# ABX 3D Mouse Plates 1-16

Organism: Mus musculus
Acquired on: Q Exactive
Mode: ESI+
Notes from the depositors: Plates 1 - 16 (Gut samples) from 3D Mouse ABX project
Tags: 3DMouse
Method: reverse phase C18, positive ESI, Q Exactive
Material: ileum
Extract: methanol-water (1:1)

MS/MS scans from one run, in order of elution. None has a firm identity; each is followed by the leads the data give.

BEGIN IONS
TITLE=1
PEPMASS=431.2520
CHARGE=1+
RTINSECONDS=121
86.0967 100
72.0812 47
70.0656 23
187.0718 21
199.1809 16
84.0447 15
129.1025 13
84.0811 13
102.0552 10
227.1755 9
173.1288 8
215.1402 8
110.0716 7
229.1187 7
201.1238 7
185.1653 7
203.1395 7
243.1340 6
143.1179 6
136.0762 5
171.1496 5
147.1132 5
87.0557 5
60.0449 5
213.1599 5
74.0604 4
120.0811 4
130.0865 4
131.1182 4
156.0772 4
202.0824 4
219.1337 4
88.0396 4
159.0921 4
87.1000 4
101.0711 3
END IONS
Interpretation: [M+H]+ of C19H34N4O7; a weak lead is CCC(C)C(N)C(=O)NC(C)C(=O)NC(C(=O)NC(CCC(=O)O)C(=O)O)C(C)C or something close to it. Estimated probability 0.51.
Annotated peaks: 60.0449 C2H6NO+; 70.0656 C4H8N+; 72.0812 C4H10N+; 74.0604 C3H8NO+; 84.0447 C4H6NO+; 84.0811 C5H10N+; 86.0967 C5H12N+; 87.0557 C3H7N2O+; 102.0552 C4H8NO2+; 110.0716 C5H8N3+; 120.0811 C8H10N+; 130.0865 C6H12NO2+; 131.1182 C6H15N2O+; 136.0762 C8H10NO+; 143.1179 C7H15N2O+; 147.1132 C6H15N2O2+; 156.0772 C6H10N3O2+; 171.1496 C9H19N2O+; 173.1288 C8H17N2O2+; 185.1653 C10H21N2O+; 187.0718 C7H11N2O4+; 199.1809 C11H23N2O+; 201.1238 C9H17N2O3+; 202.0824 C7H12N3O4+; 203.1395 C9H19N2O3+; 213.1599 C11H21N2O2+; 215.1402 C10H19N2O3+; 227.1755 C12H23N2O2+; 229.1187 C10H17N2O4+; 243.1340 C11H19N2O4+ (C8H16N2O3 lost)

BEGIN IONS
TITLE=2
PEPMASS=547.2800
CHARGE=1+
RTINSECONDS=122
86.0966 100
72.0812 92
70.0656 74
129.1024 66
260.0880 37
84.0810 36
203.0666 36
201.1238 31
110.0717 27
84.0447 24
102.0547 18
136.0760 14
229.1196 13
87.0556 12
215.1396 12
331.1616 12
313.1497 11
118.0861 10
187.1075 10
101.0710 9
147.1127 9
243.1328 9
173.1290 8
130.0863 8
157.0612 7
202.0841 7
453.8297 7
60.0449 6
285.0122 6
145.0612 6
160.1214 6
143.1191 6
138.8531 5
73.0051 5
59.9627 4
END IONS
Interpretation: Best ion formula, uncertain: C23H40N5O10+. The selected precursor is its M+1 isotope peak. Estimated probability 0.60.

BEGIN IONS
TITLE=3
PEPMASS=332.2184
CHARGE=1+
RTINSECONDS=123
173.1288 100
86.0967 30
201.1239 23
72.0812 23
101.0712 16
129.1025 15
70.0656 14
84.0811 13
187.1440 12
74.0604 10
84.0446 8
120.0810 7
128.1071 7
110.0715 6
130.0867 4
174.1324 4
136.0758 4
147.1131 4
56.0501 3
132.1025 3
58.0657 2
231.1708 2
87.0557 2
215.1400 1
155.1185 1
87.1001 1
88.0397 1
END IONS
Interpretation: Ion C15H30N3O5+, likely [M+H]+ of C15H29N3O5; structure open. Estimated probability 0.97.
Possible structures for C15H29N3O5 [M+H]+ (probability): Thr-Val-Leu, CC(C)CC(NC(=O)C(NC(=O)C(N)C(C)O)C(C)C)C(=O)O, p=0.20; Thr-Val-Ile, CCC(C)C(NC(=O)C(NC(=O)C(N)C(C)O)C(C)C)C(=O)O, p=0.14; something else, p=0.66
Annotated peaks: 70.0656 C4H8N+; 72.0812 C4H10N+; 74.0604 C3H8NO+; 84.0446 C4H6NO+; 84.0811 C5H10N+; 86.0967 C5H12N+; 101.0712 C4H9N2O+; 110.0715 C5H8N3+; 120.0810 C8H10N+; 128.1071 C7H14NO+; 130.0867 C6H12NO2+; 136.0758 C8H10NO+ (C7H20N2O4 lost); 173.1288 C8H17N2O2+ (C7H13NO3 lost); 187.1440 C9H19N2O2+ (C6H11NO3 lost); 201.1239 C9H17N2O3+ (C6H13NO2 lost)

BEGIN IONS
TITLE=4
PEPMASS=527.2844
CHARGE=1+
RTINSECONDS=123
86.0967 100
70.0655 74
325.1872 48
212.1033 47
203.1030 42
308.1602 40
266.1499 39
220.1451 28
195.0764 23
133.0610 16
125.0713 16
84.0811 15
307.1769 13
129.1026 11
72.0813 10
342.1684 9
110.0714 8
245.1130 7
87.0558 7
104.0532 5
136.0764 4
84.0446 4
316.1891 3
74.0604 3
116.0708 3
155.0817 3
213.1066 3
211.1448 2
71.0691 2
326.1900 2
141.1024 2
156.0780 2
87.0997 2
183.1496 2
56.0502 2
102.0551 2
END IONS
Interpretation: Best ion formula, uncertain: C23H39N6O8+. Estimated probability 0.78.
Annotated peaks: 70.0655 C4H8N+; 72.0813 C4H10N+; 84.0446 C4H6NO+; 84.0811 C5H10N+; 86.0967 C5H12N+; 87.0558 C3H7N2O+; 110.0714 C5H8N3+; 125.0713 C6H9N2O+; 133.0610 C4H9N2O3+; 136.0764 C8H10NO+; 195.0764 C9H11N2O3+; 203.1030 C8H15N2O4+; 212.1033 C9H14N3O3+; 220.1451 C12H18N3O+; 245.1130 C10H17N2O5+; 266.1499 C13H20N3O3+; 308.1602 C15H22N3O4+

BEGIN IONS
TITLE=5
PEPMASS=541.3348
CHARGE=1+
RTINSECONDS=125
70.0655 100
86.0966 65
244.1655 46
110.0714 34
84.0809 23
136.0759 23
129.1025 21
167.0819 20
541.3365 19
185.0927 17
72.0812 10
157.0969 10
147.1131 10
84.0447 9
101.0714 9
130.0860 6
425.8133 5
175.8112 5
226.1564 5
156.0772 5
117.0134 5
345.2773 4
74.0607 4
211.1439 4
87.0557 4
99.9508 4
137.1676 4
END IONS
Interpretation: Ion C25H45N6O7+, likely [M+H]+ of C25H44N6O7; structure open. Estimated probability 0.81.
Annotated peaks: 70.0655 C4H8N+; 72.0812 C4H10N+; 74.0607 C3H8NO+; 84.0447 C4H6NO+; 84.0809 C5H10N+; 86.0966 C5H12N+; 87.0557 C3H7N2O+; 101.0714 C4H9N2O+; 110.0714 C5H8N3+; 130.0860 C6H12NO2+; 136.0759 C8H10NO+; 147.1131 C6H15N2O2+; 156.0772 C6H10N3O2+; 157.0969 C7H13N2O2+; 167.0819 C8H11N2O2+; 185.0927 C8H13N2O3+; 211.1439 C11H19N2O2+; 244.1655 C11H22N3O3+; 345.2773 C19H33N6+ (C6H12O7 lost); 541.3365 C25H45N6O7+ (precursor)

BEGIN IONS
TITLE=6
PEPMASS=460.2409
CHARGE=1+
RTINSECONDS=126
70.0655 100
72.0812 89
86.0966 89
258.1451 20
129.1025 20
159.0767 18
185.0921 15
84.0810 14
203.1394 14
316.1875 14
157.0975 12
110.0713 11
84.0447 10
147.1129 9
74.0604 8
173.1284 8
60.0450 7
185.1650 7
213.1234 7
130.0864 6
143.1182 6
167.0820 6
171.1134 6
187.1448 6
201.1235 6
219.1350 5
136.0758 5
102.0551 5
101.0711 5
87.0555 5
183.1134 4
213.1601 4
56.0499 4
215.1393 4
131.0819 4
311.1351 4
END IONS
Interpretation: Ion C19H34N5O8+, likely [M+H]+ of C19H33N5O8; structure open. This scan alone may not settle the call. Estimated probability 0.85.
Annotated peaks: 56.0499 C3H6N+; 60.0450 C2H6NO+; 70.0655 C4H8N+; 72.0812 C4H10N+; 74.0604 C3H8NO+; 84.0447 C4H6NO+; 84.0810 C5H10N+; 86.0966 C5H12N+; 87.0555 C3H7N2O+; 101.0711 C4H9N2O+; 102.0551 C4H8NO2+; 110.0713 C5H8N3+; 130.0864 C6H12NO2+; 136.0758 C8H10NO+; 143.1182 C7H15N2O+; 147.1129 C6H15N2O2+; 157.0975 C7H13N2O2+; 159.0767 C6H11N2O3+; 167.0820 C8H11N2O2+; 171.1134 C8H15N2O2+; 173.1284 C8H17N2O2+; 183.1134 C9H15N2O2+; 185.0921 C8H13N2O3+; 185.1650 C10H21N2O+; 187.1448 C9H19N2O2+; 201.1235 C9H17N2O3+; 203.1394 C9H19N2O3+; 213.1234 C10H17N2O3+; 213.1601 C11H21N2O2+; 219.1350 C9H19N2O4+; 258.1451 C11H20N3O4+; 316.1875 C14H26N3O5+ (C5H8N2O3 lost)

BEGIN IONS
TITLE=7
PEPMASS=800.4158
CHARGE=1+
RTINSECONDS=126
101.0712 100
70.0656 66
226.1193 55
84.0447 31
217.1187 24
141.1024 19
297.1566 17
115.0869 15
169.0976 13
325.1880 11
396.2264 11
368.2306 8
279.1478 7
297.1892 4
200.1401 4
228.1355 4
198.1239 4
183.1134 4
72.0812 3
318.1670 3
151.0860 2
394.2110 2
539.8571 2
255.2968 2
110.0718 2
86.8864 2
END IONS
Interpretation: Best ion formula, uncertain: C34H58N9O13+. Estimated probability 0.59.
Annotated peaks: 70.0656 C4H8N+; 84.0447 C4H6NO+; 101.0712 C4H9N2O+; 115.0869 C5H11N2O+; 141.1024 C7H13N2O+; 169.0976 C8H13N2O2+; 198.1239 C9H16N3O2+; 200.1401 C9H18N3O2+; 217.1187 C9H17N2O4+; 226.1193 C10H16N3O3+; 228.1355 C10H18N3O3+; 297.1892 C9H25N6O5+

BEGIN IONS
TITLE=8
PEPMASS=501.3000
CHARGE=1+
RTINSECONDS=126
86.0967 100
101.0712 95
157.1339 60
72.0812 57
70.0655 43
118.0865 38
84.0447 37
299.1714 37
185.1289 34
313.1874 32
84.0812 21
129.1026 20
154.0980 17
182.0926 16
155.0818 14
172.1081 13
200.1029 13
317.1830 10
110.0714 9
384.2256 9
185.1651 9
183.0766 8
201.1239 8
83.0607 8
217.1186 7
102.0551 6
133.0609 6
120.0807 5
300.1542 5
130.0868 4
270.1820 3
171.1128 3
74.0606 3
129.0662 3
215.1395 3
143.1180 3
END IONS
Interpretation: Fragments with one fitting formula: 172.1081 C7H14N3O2+, 157.1339 C8H17N2O+, 155.0818 C7H11N2O2+, 120.0807 C8H10N+, 118.0865 C5H12NO2+, 110.0714 C5H8N3+, 102.0551 C4H8NO2+, 101.0712 C4H9N2O+, 86.0967 C5H12N+, 84.0812 C5H10N+, 84.0447 C4H6NO+, 83.0607 C4H7N2+, 72.0812 C4H10N+, 70.0655 C4H8N+. Commonly read as 86.0967 (leucine or isoleucine immonium), 84.0812 (lysine or pipecolate immonium), 84.0447 (glutamate or glutamine fragment), though other structures fit. Formula: undetermined. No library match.

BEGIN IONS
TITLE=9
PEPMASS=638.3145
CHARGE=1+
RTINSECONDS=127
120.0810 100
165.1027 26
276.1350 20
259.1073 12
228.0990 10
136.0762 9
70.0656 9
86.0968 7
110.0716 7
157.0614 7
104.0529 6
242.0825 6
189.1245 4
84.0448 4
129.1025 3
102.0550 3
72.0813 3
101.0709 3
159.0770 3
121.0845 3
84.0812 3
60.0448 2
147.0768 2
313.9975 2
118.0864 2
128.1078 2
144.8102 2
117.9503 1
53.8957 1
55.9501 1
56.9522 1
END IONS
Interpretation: Best ion formula, uncertain: C28H44N7O10+. Estimated probability 0.54.
Possible structures for C28H43N7O10 [M+H]+ (probability): CC(NC(=O)C(CO)NC(=O)C(CO)NC(=O)C(CCC(N)=O)NC(=O)C(N)Cc1ccccc1)C(=O)NC(C(=O)O)C(C)C (in silico), p=0.11; something else, p=0.89
Annotated peaks: 70.0656 C4H8N+; 86.0968 C5H12N+; 110.0716 C5H8N3+; 120.0810 C8H10N+; 136.0762 C8H10NO+; 157.0614 C6H9N2O3+; 165.1027 C9H13N2O+; 242.0825 C14H12NO3+; 259.1073 C14H15N2O3+; 276.1350 C14H18N3O3+

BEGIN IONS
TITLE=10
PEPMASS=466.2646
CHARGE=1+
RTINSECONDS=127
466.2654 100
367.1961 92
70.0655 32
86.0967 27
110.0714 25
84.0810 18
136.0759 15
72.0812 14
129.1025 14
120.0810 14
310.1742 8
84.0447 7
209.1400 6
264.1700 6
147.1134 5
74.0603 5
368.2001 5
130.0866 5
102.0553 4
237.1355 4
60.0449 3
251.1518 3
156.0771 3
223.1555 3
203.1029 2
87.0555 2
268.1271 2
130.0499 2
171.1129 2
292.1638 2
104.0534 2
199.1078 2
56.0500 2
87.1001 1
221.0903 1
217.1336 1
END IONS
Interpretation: Ion C20H37N5NaO6+, likely [M+Na]+ of C20H37N5O6; structure open. Estimated probability 0.75.
Annotated peaks: 70.0655 C4H8N+; 72.0812 C4H10N+; 74.0603 C3H8NO+; 84.0447 C4H6NO+; 84.0810 C5H10N+; 86.0967 C5H12N+; 102.0553 C4H8NO2+; 110.0714 C5H8N3+; 120.0810 C8H10N+; 130.0866 C6H12NO2+; 136.0759 C8H10NO+; 147.1134 C6H15N2O2+; 209.1400 C10H17N4O+; 237.1355 C11H17N4O2+; 310.1742 C13H25N3NaO4+ (C7H12N2O2 lost); 367.1961 C15H28N4NaO5+ (C5H9NO lost); 466.2654 C20H37N5NaO6+ (precursor)

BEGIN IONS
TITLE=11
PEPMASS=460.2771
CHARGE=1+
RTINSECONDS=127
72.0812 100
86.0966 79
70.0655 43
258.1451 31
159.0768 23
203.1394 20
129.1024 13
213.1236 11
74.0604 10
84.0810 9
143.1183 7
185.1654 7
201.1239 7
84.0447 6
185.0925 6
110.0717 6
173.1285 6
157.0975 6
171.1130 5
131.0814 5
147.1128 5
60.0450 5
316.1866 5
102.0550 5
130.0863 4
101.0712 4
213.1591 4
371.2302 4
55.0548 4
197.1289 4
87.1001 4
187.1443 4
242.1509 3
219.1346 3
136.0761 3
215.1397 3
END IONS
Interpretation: Ion C20H38N5O7+, likely [M+H]+ of C20H37N5O7; structure open. This scan alone may not settle the call. Estimated probability 0.92.
Annotated peaks: 60.0450 C2H6NO+; 70.0655 C4H8N+; 72.0812 C4H10N+; 74.0604 C3H8NO+; 84.0447 C4H6NO+; 84.0810 C5H10N+; 86.0966 C5H12N+; 101.0712 C4H9N2O+; 102.0550 C4H8NO2+; 110.0717 C5H8N3+; 130.0863 C6H12NO2+; 131.0814 C5H11N2O2+; 143.1183 C7H15N2O+; 147.1128 C6H15N2O2+; 157.0975 C7H13N2O2+; 159.0768 C6H11N2O3+; 171.1130 C8H15N2O2+; 173.1285 C8H17N2O2+; 185.0925 C8H13N2O3+; 185.1654 C10H21N2O+; 201.1239 C9H17N2O3+; 203.1394 C9H19N2O3+; 213.1236 C10H17N2O3+; 258.1451 C11H20N3O4+; 316.1866 C14H26N3O5+ (C6H12N2O2 lost); 371.2302 C17H31N4O5+ (C3H7NO2 lost)

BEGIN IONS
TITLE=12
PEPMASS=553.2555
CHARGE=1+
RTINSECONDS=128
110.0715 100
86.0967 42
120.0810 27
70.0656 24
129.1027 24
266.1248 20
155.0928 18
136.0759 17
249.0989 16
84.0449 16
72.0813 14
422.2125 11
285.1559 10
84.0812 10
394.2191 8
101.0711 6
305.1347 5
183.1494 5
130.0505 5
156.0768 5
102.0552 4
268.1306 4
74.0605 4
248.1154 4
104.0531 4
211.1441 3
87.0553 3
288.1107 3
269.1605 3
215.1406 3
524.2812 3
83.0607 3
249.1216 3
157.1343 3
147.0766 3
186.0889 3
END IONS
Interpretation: Best ion formula, uncertain: C23H37N8O6S+. Estimated probability 0.83.
Annotated peaks: 70.0656 C4H8N+; 72.0813 C4H10N+; 74.0605 C3H8NO+; 84.0449 C4H6NO+; 84.0812 C5H10N+; 86.0967 C5H12N+; 101.0711 C4H9N2O+; 102.0552 C4H8NO2+; 110.0715 C5H8N3+; 120.0810 C8H10N+; 130.0505 C5H8NO3+; 136.0759 C8H10NO+; 155.0928 C6H11N4O+; 156.0768 C6H10N3O2+; 183.1494 C10H19N2O+; 249.0989 C11H13N4O3+; 266.1248 C11H16N5O3+; 285.1559 C12H21N4O4+; 394.2191 C17H28N7O4+ (C6H9NO2S lost)

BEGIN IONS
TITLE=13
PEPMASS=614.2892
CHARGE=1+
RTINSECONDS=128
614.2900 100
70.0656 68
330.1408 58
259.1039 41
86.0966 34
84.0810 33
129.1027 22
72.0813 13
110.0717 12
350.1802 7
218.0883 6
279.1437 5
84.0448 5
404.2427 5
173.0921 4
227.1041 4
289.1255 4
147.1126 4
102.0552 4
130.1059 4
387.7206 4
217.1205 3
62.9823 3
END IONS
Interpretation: Fragments with one fitting formula: 173.0921 C7H13N2O3+, 147.1126 C6H15N2O2+, 102.0552 C4H8NO2+, 86.0966 C5H12N+, 84.0810 C5H10N+, 84.0448 C4H6NO+, 72.0813 C4H10N+, 70.0656 C4H8N+. Commonly read as 86.0966 (leucine or isoleucine immonium), 84.0810 (lysine or pipecolate immonium), 70.0656 (proline immonium), though other structures fit. Formula: undetermined. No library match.

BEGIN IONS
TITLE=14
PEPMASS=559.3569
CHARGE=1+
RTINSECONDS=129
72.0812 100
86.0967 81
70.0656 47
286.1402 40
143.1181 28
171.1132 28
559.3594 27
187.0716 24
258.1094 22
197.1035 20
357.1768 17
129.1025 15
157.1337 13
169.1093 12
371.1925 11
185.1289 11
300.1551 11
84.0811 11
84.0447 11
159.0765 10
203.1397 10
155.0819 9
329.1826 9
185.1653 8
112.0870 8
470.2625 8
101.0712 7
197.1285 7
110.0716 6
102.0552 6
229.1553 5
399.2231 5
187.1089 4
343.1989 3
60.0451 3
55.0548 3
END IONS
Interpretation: Fragments with one fitting formula: 171.1132 C8H15N2O2+, 159.0765 C6H11N2O3+, 157.1337 C8H17N2O+, 155.0819 C7H11N2O2+, 143.1181 C7H15N2O+, 112.0870 C5H10N3+, 110.0716 C5H8N3+, 102.0552 C4H8NO2+, 101.0712 C4H9N2O+, 86.0967 C5H12N+, 84.0811 C5H10N+, 84.0447 C4H6NO+, 72.0812 C4H10N+, 70.0656 C4H8N+. Commonly read as 86.0967 (leucine or isoleucine immonium), 70.0656 (proline immonium), though other structures fit. Formula: undetermined. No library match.

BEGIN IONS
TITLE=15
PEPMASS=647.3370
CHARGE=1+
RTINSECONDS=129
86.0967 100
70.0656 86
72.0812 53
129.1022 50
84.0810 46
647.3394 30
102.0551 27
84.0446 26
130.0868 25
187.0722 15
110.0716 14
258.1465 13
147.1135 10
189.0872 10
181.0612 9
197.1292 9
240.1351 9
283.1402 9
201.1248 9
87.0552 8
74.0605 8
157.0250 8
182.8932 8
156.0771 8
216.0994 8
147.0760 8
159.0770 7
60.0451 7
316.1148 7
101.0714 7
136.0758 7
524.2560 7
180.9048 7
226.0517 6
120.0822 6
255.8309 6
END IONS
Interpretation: Fragments with one fitting formula: 159.0770 C6H11N2O3+, 156.0771 C6H10N3O2+, 147.1135 C6H15N2O2+, 147.0760 C5H11N2O3+, 136.0758 C8H10NO+, 130.0868 C6H12NO2+, 110.0716 C5H8N3+, 102.0551 C4H8NO2+, 101.0714 C4H9N2O+, 87.0552 C3H7N2O+, 86.0967 C5H12N+, 84.0810 C5H10N+, 84.0446 C4H6NO+, 74.0605 C3H8NO+, 72.0812 C4H10N+, 70.0656 C4H8N+, 60.0451 C2H6NO+. Commonly read as 86.0967 (leucine or isoleucine immonium), 84.0810 (lysine or pipecolate immonium), 84.0446 (glutamate or glutamine fragment), though other structures fit. Formula: undetermined. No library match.

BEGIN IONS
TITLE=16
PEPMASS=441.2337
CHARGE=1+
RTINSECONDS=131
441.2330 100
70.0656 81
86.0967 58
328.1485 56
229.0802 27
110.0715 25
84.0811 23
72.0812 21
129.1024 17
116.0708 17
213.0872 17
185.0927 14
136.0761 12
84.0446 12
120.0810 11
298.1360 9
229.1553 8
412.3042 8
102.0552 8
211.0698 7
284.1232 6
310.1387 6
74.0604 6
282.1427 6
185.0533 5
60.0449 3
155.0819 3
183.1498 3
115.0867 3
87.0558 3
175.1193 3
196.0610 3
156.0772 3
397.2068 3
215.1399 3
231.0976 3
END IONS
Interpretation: Best ion formula, uncertain: C18H34N4NaO7+. Estimated probability 0.51.
Annotated peaks: 70.0656 C4H8N+; 72.0812 C4H10N+; 74.0604 C3H8NO+; 84.0446 C4H6NO+; 84.0811 C5H10N+; 86.0967 C5H12N+; 102.0552 C4H8NO2+; 110.0715 C5H8N3+; 116.0708 C5H10NO2+; 120.0810 C8H10N+; 136.0761 C8H10NO+; 185.0533 C5H10N2NaO4+; 185.0927 C8H13N2O3+; 211.0698 C7H12N2NaO4+; 213.0872 C9H13N2O4+; 229.0802 C7H14N2NaO5+; 229.1553 C11H21N2O3+; 282.1427 C11H21N3NaO4+ (C7H13NO3 lost); 284.1232 C10H19N3NaO5+ (C8H15NO2 lost); 310.1387 C12H21N3NaO5+ (C6H13NO2 lost); 328.1485 C12H23N3NaO6+ (C6H11NO lost); 441.2330 C18H34N4NaO7+ (precursor)
